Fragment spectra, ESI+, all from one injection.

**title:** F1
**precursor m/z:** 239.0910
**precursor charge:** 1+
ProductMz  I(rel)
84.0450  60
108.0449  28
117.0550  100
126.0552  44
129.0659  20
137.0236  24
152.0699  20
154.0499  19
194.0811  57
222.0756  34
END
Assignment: Low-mass fragments fit 129.0659 C5H9N2O2+, 117.0550 C5H9O3+, 108.0449 C6H6NO+, 84.0450 C4H6NO+. No formula scored well. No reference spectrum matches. RT 7.9 min.

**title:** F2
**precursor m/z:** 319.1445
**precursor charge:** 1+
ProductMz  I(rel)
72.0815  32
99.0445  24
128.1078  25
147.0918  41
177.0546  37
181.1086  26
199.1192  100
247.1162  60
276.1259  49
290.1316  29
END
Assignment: Low-mass fragments fit 147.0918 C9H11N2+, 128.1078 C7H14NO+, 99.0445 C5H7O2+. No formula scored well. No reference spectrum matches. RT 7.9 min.

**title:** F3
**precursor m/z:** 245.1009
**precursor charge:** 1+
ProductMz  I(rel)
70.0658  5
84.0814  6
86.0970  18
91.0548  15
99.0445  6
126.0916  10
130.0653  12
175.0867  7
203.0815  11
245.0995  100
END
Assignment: Low-mass fragments fit 126.0916 C7H12NO+, 99.0445 C5H7O2+, 91.0548 C7H7+, 86.0970 C5H12N+, 84.0814 C5H10N+. No formula scored well. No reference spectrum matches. RT 7.9 min.

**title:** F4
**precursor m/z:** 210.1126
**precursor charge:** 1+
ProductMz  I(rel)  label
70.0658  37  C4H8N+
72.0815  100  C4H10N+
84.0450  81  C4H6NO+
86.0970  46  C5H12N+
98.0605  19  C5H8NO+
138.0914  22  C8H12NO+ loss of C3H4O2
155.1179  13
183.1130  47
183.1488  14
193.0497  21
END
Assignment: Tentative composition C11H16NO3+. (p = 0.78). RT 8.0 min.

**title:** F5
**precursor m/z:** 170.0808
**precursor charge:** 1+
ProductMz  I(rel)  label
82.0657  13  C5H8N+ loss of C3H4O3
96.0449  25  C5H6NO+ loss of C3H6O2
100.0761  9  C5H10NO+ loss of C3H2O2
110.0604  41  C6H8NO+ loss of C2H4O2
124.0759  12  C7H10NO+ loss of CH2O2
128.0344  54  C5H6NO3+ loss of C3H6
138.0551  12  C7H8NO2+ loss of CH4O
152.0704  12  C8H10NO2+ loss of H2O
156.0292  100
170.0801  47  C8H12NO3+ (precursor)
END
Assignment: Tentative composition C8H12NO3+. (p = 0.59). RT 8.0 min.

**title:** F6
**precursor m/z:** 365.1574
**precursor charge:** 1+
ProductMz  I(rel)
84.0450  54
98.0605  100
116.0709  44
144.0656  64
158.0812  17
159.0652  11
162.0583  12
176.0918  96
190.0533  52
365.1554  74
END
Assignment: Low-mass fragments fit 158.0812 C7H12NO3+, 144.0656 C6H10NO3+, 116.0709 C5H10NO2+, 98.0605 C5H8NO+, 84.0450 C4H6NO+. No formula scored well. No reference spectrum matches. RT 8.0 min.

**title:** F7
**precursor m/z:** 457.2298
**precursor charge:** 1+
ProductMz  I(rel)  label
70.0659  49  C4H8N+
72.0815  100  C4H10N+
84.0451  37  C4H6NO+
86.0970  73  C5H12N+
118.0867  26  C5H12NO2+
144.0807  31  C10H10N+
183.1130  79  C9H15N2O2+
184.1163  44
229.1184  56  C10H17N2O4+
230.1221  46
END
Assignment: Tentative composition C20H33N4O8+. Class: Carboxylic acids and derivatives. Another ion of the same compound would help confirm this. (p = 0.85). RT 8.0 min.

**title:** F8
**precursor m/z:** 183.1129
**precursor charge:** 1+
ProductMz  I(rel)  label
79.0549  29  C6H7+
81.0705  19  C6H9+
84.0450  23  C4H6NO+ loss of C5H9NO
85.0290  36  C4H5O2+ loss of C5H10N2
86.0970  94  C5H12N+ loss of C4H3NO2
107.0859  39  C8H11+ loss of CH4N2O2
113.0236  100
113.0600  19  C6H9O2+ loss of C3H6N2
125.0235  31
125.0963  29  C8H13O+ loss of CH2N2O
END
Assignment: Tentative composition C9H15N2O2+. Possibly formed in the source. (p = 0.73). RT 8.0 min.

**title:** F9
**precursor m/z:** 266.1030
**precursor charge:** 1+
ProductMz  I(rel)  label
110.0604  39  C6H8NO+
134.0601  43  C8H8NO+
176.0707  34  C10H10NO2+ loss of C3H6O3
188.0707  27  C11H10NO2+ loss of C2H6O3
204.0656  36  C11H10NO3+ loss of C2H6O2
220.1332  100
224.0917  39  C11H14NO4+ loss of C2H2O
248.0563  25
248.0926  54  C13H14NO4+ loss of H2O
266.1035  63  C13H16NO5+ (precursor)
END
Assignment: Tentative composition C13H16NO5+. This scan alone may not settle the call. (p = 0.70). RT 8.0 min.

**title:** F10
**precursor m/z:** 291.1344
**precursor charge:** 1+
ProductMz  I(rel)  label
84.0450  30  C4H6NO+
115.0393  34  C5H7O3+
120.0810  34  C8H10N+
132.0809  38  C9H10N+
144.0808  78  C10H10N+
161.1074  15  C10H13N2+
172.0757  100  C11H10NO+
189.1023  26  C11H13N2O+
231.1128  76  C13H15N2O2+ loss of C2H4O2
291.1350  40  C15H19N2O4+ (precursor)
END
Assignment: Likely formula C15H18N2O4 ([M+H]+, ion C15H19N2O4+). This scan alone may not settle the call. (p = 0.79). RT 8.0 min.

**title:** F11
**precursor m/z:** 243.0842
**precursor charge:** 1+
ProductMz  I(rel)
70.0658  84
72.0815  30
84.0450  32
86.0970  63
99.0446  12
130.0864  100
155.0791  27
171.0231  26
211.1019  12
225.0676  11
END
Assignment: Low-mass fragments fit 99.0446 C5H7O2+, 84.0450 C4H6NO+. No formula scored well. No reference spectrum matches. RT 8.1 min.

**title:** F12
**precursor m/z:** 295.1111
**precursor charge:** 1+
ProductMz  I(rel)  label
84.0813  22  C5H10N+
89.0603  61
91.0548  25  C7H7+
117.0549  36  C5H9O3+
118.0583  25
133.0860  25
136.0758  37  C8H10NO+
188.0632  23
231.1129  100  C13H15N2O2+ loss of CH4OS
233.1178  23
END
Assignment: Tentative composition C14H19N2O3S+. This spectrum alone may not be enough to confirm it. (p = 0.67). RT 8.1 min.

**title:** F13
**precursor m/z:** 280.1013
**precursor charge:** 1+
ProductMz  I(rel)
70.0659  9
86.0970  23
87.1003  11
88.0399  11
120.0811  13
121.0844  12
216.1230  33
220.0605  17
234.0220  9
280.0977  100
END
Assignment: Low-mass fragments fit 120.0811 C8H10N+, 88.0399 C3H6NO2+, 86.0970 C5H12N+. No formula scored well. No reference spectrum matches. RT 8.1 min.

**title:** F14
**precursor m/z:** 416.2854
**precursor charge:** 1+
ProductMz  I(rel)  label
70.0659  2
86.0970  6
87.0447  4  C4H7O2+
89.0603  100  C4H9O2+
133.0860  63  C6H13O3+
177.1121  19  C8H17O4+
221.1387  2
283.1750  4  C12H27O7+
327.2003  3
371.2275  18  C16H35O9+ loss of C2H7N
END
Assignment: Likely formula C18H38O9 ([M+NH4]+, ion C18H42NO9+). Class: Organooxygen compounds. (p = 0.83). RT 8.1 min.
Possible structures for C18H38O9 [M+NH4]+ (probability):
- 3,6,9,12,15,18,21,24-octaoxahexacosan-1-ol, CCOCCOCCOCCOCCOCCOCCOCCOCCO, p=0.41
- none of these, p=0.59

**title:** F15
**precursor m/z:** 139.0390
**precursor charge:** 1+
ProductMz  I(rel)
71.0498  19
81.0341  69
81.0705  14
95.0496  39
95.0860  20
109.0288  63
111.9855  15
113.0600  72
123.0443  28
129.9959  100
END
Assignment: The ion is C7H7O3+. Much of the strong signal is not assigned to this ion. RT 8.1 min.

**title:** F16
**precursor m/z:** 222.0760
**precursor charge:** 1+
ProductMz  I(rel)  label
90.0555  63  C3H8NO2+
107.0496  100  C7H7O+
110.0605  36  C6H8NO+
132.0809  29  C9H10N+ loss of C2H2O4
136.0394  24  C7H6NO2+ loss of C4H6O2
136.0757  28  C8H10NO+ loss of C3H2O3
150.0547  28  C8H8NO2+ loss of C3H4O2
164.0698  40
178.0860  30  C10H12NO2+ loss of CO2
206.0810  29
END
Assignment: Tentative composition C11H12NO4+. (p = 0.79). RT 8.2 min.

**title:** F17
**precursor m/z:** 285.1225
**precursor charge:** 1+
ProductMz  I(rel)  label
81.0341  19  C5H5O+
86.0971  14
105.0703  14  C8H9+
111.0445  13  C6H7O2+
127.0393  14  C6H7O3+
223.0866  18  C14H11N2O+ loss of C2H6O2
235.0870  15  C15H11N2O+ loss of CH6O2
253.0970  100  C15H13N2O2+ loss of CH4O
267.1130  64  C16H15N2O2+ loss of H2O
285.1246  13  C16H17N2O3+ (precursor)
END
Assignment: Tentative composition C16H17N2O3+. Another ion of the same compound would help confirm this. (p = 0.68). RT 8.2 min.

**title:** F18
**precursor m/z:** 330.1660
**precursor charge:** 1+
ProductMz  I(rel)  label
84.0450  49  C4H6NO+
86.0970  68  C5H12N+
88.0399  15  C3H6NO2+
106.0503  100  C3H8NO3+
129.0659  33  C5H9N2O2+
136.0619  15
169.0762  24  C11H9N2+
197.1286  56  C10H17N2O2+
215.0817  18  C12H11N2O2+
256.1082  20
END
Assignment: Tentative composition C14H24N3O6+. (p = 0.63). RT 8.2 min.

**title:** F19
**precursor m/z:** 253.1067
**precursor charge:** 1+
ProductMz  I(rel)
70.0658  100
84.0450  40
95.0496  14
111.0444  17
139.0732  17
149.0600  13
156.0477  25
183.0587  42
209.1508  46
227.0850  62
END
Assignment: Low-mass fragments fit 111.0444 C6H7O2+, 95.0496 C6H7O+, 84.0450 C4H6NO+. No formula scored well. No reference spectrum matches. RT 8.2 min.

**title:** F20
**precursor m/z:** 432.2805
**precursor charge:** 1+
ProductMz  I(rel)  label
87.0447  5  C4H7O2+
89.0603  100  C4H9O2+ (*CCOCCO)
133.0860  46  C6H13O3+ (*CCOCCOCCO)
177.1122  11  C8H17O4+ (*CCOCCOCCOCCO)
415.2534  5
END
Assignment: [M+NH4]+ of C18H38O10, probably Nonaethylene glycol, OCCOCCOCCOCCOCCOCCOCCOCCOCCO. Class: Organooxygen compounds. (p = 0.88). RT 8.2 min.
Possible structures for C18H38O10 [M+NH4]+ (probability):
- Nonaethylene glycol, OCCOCCOCCOCCOCCOCCOCCOCCOCCO, p=0.88
- none of these, p=0.12

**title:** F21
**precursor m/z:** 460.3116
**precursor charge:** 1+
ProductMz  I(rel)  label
72.0815  5
86.0970  6
87.0446  7  C4H7O2+
89.0603  100  C4H9O2+
102.0920  3
115.0393  4  C5H7O3+
133.0860  58  C6H13O3+
143.0343  3
177.1123  16  C8H17O4+
415.2535  10
END
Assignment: Tentatively PEG-10EO, CCOCCOCCOCCOCCOCCOCCOCCOCCOCCO (C20H42O10, [M+NH4]+). Class: Organooxygen compounds. (p = 0.53). RT 8.2 min.
Possible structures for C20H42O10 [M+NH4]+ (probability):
- PEG-10EO, CCOCCOCCOCCOCCOCCOCCOCCOCCOCCO, p=0.53
- none of these, p=0.47

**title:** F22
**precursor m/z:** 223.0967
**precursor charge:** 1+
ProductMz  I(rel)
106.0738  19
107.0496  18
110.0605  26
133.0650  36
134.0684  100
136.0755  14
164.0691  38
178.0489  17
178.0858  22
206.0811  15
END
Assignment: Likely formula C12H14O4 ([M+H]+, ion C12H15O4+). Much of the strong signal is not assigned to this ion. RT 8.2 min.

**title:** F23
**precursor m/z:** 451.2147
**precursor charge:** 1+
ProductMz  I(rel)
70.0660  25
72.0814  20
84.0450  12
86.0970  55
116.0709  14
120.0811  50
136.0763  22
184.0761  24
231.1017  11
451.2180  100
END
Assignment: Low-mass fragments fit 136.0763 C8H10NO+, 120.0811 C8H10N+, 116.0709 C5H10NO2+, 86.0970 C5H12N+, 84.0450 C4H6NO+, 72.0814 C4H10N+. No formula scored well. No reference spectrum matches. RT 8.2 min.

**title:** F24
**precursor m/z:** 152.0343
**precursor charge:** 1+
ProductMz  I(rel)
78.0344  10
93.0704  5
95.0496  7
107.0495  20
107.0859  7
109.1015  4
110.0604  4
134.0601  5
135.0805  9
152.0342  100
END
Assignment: The ion is C7H6NO3+. This scan alone may not settle the call. RT 8.2 min.

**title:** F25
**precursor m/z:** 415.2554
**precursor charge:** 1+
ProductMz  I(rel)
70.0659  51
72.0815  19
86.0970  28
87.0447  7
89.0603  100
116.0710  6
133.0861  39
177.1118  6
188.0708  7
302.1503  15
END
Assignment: Low-mass fragments fit 133.0861 C6H13O3+, 116.0710 C5H10NO2+, 89.0603 C4H9O2+, 87.0447 C4H7O2+, 86.0970 C5H12N+. No formula scored well. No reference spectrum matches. RT 8.2 min.

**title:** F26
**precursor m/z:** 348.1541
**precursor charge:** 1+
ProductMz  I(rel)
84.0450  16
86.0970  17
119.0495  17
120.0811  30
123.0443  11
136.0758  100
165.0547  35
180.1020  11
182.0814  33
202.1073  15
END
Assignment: Low-mass fragments fit 136.0758 C8H10NO+, 123.0443 C7H7O2+, 120.0811 C8H10N+, 86.0970 C5H12N+, 84.0450 C4H6NO+. No formula scored well. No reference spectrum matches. RT 8.3 min.

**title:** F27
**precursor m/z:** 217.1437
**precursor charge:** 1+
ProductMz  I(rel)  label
79.0549  19  C6H7+
81.0705  20  C6H9+
87.0446  16  C4H7O2+
107.0859  35  C8H11+
115.0393  25  C5H7O3+
121.1014  19  C9H13+ loss of C2H8O4
125.0963  15  C8H13O+ loss of C3H8O3
129.0548  68  C6H9O3+ loss of C5H12O
149.0961  19  C10H13O+ loss of CH8O3
157.0497  100
END
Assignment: Tentative composition C11H21O4+. (p = 0.87). RT 8.3 min.

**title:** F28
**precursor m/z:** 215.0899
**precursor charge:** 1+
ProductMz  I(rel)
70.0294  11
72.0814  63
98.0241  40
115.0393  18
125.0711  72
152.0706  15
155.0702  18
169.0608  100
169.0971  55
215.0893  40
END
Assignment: Losses from the precursor: C2H4O2 to 155.0702. Low-mass fragments fit 169.0971 C8H13N2O2+, 169.0608 C7H9N2O3+, 155.0702 C8H11O3+, 152.0706 C8H10NO2+, 125.0711 C6H9N2O+, 115.0393 C5H7O3+, 72.0814 C4H10N+. No formula scored well. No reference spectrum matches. RT 8.3 min.

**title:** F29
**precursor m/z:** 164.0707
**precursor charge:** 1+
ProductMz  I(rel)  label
91.0547  20  C7H7+ loss of C2H3NO2
95.0496  34  C6H7O+ loss of C3H3NO
119.0494  30  C8H7O+ loss of CH3NO
120.0527  23
121.0650  9  C8H9O+ loss of HNCO
123.0443  44  C7H7O2+ loss of C2H3N
123.0805  10
137.0599  18  C8H9O2+ loss of HCN
147.0441  14  C9H7O2+ loss of NH3
148.0474  100
END
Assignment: The ion is C9H10NO2+. (p = 0.95). RT 8.3 min.

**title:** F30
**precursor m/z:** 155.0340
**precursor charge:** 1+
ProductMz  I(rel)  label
71.0498  86  C4H7O+ loss of C3O3
81.0341  100  C5H5O+ loss of C2H2O3
81.0705  14
95.0496  29
99.0445  52  C5H7O2+ loss of C2O2
109.0287  47  C6H5O2+ loss of CH2O2
127.0392  30  C6H7O3+ loss of CO
127.0867  20
137.0234  13  C7H5O3+ loss of H2O
155.0340  21  C7H7O4+ (precursor)
END
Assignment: Likely patulin, O=C1C=C2C(=CCOC2O)O1 or a close isomer (C7H6O4, [M+H]+). (p = 0.73). RT 8.3 min.
Possible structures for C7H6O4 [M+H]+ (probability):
- patulin, O=C1C=C2C(=CCOC2O)O1, p=0.48
- neopatulin, O=C1C=C2COC(O)C=C2O1, p=0.06
- none of these, p=0.46

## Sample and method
Species named by the depositors: Streptomyces
Acquired on: Q Exactive
Extract: methanol
Genotype: wild type
Title: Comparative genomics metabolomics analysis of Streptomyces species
